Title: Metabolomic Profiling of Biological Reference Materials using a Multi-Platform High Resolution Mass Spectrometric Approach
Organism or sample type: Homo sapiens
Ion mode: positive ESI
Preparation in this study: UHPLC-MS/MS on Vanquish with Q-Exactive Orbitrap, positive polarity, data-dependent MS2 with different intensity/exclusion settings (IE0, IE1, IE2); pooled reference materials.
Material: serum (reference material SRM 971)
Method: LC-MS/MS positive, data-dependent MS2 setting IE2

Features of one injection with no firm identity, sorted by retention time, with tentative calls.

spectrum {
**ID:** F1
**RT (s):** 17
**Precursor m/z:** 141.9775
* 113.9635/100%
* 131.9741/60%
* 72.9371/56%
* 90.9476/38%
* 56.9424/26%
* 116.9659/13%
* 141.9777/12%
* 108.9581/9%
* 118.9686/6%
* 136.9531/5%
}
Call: Likely inorganic or metal-containing ion. (p = 0.80)

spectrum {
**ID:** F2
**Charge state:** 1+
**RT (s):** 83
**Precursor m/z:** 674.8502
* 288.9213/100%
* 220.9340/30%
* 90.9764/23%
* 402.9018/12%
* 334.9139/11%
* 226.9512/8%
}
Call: Likely inorganic or metal-containing ion. (p = 0.80)

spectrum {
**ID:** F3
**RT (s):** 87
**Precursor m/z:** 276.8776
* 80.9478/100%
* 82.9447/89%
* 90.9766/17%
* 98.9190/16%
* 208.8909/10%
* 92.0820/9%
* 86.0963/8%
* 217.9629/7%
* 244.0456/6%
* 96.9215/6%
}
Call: Likely inorganic or metal-containing ion. (p = 0.80)

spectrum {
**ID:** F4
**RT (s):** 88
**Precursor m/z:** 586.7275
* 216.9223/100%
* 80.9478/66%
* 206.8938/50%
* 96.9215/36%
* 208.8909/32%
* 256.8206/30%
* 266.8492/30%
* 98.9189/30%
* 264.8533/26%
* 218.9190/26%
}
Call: Likely inorganic or metal-containing ion. (p = 0.80)

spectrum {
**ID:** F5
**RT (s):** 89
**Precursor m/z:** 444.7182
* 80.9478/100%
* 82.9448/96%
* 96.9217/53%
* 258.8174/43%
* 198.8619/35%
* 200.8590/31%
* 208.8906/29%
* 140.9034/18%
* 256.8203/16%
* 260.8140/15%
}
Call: Likely inorganic or metal-containing ion. (p = 0.80)

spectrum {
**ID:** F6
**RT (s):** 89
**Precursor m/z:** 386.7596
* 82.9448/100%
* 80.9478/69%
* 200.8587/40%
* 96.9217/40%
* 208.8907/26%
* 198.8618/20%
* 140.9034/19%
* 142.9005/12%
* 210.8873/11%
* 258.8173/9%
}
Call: Likely inorganic or metal-containing ion. (p = 0.80)

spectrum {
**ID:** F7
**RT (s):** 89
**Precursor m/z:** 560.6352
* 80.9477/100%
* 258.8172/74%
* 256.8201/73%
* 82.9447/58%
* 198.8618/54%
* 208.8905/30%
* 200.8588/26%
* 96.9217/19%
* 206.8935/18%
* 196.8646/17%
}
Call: Likely inorganic or metal-containing ion. (p = 0.80)

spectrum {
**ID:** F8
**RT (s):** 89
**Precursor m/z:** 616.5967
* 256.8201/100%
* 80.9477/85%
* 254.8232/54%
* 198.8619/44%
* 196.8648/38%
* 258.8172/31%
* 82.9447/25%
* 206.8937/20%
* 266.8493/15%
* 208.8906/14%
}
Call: Likely inorganic or metal-containing ion. (p = 0.80)

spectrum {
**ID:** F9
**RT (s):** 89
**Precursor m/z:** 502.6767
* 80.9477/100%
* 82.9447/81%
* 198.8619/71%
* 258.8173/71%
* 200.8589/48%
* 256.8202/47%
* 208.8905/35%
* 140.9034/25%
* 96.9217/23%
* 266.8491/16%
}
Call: Likely inorganic or metal-containing ion. (p = 0.80)

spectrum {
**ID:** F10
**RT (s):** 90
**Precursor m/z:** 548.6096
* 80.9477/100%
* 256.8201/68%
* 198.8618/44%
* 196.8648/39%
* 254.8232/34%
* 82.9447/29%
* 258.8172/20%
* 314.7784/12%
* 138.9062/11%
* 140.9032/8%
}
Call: Likely inorganic or metal-containing ion. (p = 0.80)

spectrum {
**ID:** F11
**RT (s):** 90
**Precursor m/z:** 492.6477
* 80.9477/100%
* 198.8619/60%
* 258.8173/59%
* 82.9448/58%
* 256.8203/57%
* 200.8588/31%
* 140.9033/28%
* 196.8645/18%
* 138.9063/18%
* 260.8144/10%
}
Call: Likely inorganic or metal-containing ion. (p = 0.80)

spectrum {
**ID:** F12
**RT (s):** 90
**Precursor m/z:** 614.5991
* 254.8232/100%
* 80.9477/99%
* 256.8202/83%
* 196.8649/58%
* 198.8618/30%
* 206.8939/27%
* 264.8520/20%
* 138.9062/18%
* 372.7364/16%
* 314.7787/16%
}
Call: Likely inorganic or metal-containing ion. (p = 0.65)

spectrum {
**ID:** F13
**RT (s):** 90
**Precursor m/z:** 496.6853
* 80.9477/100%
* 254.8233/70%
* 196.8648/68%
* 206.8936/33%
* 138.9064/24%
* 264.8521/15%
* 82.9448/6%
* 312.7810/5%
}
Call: Likely inorganic or metal-containing ion. (p = 0.80)

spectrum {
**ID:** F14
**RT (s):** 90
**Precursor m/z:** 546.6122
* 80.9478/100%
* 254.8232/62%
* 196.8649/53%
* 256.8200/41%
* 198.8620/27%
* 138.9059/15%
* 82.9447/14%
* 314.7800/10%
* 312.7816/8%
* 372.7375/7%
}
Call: Likely inorganic or metal-containing ion. (p = 0.80)

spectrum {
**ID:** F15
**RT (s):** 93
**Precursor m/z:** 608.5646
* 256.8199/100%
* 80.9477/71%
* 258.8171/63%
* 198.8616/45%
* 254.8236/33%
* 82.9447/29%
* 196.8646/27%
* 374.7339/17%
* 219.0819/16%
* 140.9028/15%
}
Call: Likely inorganic or metal-containing ion. (p = 0.80)

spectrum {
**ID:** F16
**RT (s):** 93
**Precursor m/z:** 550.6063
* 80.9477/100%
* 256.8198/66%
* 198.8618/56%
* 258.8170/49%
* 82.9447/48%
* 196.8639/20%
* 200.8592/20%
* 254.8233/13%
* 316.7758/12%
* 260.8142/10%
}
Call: Likely inorganic or metal-containing ion. (p = 0.80)

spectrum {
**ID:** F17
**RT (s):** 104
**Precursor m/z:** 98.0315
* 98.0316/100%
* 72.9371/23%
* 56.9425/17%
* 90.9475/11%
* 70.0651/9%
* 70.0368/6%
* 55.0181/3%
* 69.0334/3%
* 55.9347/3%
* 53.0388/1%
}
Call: Losses from the precursor: CO to 70.0368.

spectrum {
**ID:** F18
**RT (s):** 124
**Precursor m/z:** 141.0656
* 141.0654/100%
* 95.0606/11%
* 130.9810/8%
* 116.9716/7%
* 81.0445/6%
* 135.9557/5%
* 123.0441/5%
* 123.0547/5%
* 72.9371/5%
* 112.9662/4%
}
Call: C6H9N2O2+; most likely C6H8N2O2 as [M+H]+. No structure assigned.

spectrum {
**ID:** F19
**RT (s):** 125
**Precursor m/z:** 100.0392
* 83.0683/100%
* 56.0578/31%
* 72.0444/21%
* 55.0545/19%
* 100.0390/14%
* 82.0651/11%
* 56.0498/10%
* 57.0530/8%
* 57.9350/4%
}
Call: C4H6NO2+; most likely C4H5NO2 as [M+H]+. No structure assigned.

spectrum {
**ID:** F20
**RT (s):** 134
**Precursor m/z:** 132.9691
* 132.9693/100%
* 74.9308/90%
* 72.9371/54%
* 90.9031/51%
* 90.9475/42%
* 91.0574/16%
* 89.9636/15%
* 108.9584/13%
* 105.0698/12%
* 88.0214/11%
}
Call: Likely inorganic or metal-containing ion. (p = 0.80)

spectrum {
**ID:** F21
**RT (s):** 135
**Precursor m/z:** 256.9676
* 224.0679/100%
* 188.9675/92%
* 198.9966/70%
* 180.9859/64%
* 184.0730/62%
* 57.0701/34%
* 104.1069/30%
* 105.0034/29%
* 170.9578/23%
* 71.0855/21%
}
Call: No annotation.

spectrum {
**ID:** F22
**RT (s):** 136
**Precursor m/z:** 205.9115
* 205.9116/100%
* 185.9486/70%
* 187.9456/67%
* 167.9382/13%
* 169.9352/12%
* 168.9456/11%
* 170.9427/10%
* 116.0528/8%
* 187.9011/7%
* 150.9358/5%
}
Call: Likely inorganic or metal-containing ion. (p = 0.80)

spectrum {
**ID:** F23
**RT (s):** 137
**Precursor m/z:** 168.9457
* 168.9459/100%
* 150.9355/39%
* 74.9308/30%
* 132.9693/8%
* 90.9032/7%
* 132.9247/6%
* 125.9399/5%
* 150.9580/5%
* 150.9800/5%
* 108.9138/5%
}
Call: Likely inorganic or metal-containing ion. (p = 0.80)

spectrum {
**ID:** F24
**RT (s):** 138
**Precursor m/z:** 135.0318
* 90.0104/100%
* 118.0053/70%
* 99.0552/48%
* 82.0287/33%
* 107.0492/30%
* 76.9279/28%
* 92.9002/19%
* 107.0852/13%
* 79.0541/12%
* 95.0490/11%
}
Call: Tentative composition C4H8ClN2O+. (p = 0.89).
Fragment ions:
  118.0053 = C4H5ClNO+
  99.0552 = C4H7N2O+
  90.0104 = C3H5ClN+
Candidates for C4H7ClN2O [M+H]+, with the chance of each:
  3-amino-2-chlorobut-2-enamide, CC(N)=C(Cl)C(N)=O 12%
  none of these 88%

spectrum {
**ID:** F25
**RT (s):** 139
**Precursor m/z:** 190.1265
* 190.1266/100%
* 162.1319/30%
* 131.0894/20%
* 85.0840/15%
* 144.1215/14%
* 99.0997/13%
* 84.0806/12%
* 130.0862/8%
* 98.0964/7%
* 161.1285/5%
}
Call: The ion is C8H17N2O3+. The selected precursor is its M+1 isotope peak.

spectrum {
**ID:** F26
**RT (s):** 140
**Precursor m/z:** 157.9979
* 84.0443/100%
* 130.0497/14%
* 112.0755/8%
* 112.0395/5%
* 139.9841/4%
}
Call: No confident match or formula.

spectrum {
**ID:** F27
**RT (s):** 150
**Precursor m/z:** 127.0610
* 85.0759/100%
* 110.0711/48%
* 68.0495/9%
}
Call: Tentative composition C4H7N4O+. This ion alone may not settle the call. Much of the strong signal is not assigned to this ion.

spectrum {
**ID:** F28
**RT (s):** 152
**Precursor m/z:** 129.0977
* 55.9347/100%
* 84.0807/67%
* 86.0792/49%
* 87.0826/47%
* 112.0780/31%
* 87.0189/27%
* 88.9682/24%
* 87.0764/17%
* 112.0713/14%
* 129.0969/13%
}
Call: Losses from the precursor: NH3 to 112.0713.

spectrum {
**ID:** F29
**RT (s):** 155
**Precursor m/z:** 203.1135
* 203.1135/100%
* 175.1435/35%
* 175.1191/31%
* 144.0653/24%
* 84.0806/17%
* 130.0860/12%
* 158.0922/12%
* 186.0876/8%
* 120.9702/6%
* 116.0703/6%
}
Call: The ion is C7H15N4O3+. (p = 1.00).
Fragment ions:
  203.1135 = C7H15N4O3+ precursor
  186.0876 = C7H12N3O3+
  175.1191 = C6H15N4O2+
  158.0922 = C6H12N3O2+
  144.0653 = C6H10NO3+
  130.0860 = C6H12NO2+
  116.0703 = C5H10NO2+
  84.0806 = C5H10N+

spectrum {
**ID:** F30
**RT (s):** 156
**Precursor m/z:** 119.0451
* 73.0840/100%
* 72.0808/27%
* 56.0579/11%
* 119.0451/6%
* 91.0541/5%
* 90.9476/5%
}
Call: Not annotated.
